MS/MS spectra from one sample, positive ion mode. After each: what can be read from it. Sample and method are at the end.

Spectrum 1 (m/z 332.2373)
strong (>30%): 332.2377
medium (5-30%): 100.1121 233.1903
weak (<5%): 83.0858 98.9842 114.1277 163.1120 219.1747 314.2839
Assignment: By mass alone: 100.1121 C6H14N+, 83.0858 C6H11+. Ranked ion formulas (unconfirmed): C16H34N3O2S+, score 0.14. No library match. tR 9.4 min.

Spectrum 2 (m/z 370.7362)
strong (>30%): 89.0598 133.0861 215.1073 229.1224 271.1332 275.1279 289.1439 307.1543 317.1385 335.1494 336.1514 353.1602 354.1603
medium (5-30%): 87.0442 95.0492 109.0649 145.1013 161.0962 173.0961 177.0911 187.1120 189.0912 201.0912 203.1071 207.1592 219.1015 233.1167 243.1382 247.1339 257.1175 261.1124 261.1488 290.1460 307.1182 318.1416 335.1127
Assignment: By mass alone: 145.1013 C11H13+, 133.0861 C6H13O3+, 109.0649 C7H9O+, 95.0492 C6H7O+, 89.0598 C4H9O2+, 87.0442 C4H7O2+. No formula scored well. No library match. tR 5.0 min.

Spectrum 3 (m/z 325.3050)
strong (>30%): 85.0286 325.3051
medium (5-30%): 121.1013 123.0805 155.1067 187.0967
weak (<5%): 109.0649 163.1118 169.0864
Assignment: By mass alone: 123.0805 C8H11O+, 121.1013 C9H13+, 85.0286 C4H5O2+. No formula scored well. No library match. tR 7.6 min.

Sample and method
Source given for the study: environmental samples
Mass spectrometer: Q Exactive
Study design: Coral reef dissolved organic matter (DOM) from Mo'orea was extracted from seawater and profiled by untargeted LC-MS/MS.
Setting: coral reef, Mo'orea
Material: seawater DOM (PPL extract)
Method: Q Exactive LC-MS/MS, PPL extract
Data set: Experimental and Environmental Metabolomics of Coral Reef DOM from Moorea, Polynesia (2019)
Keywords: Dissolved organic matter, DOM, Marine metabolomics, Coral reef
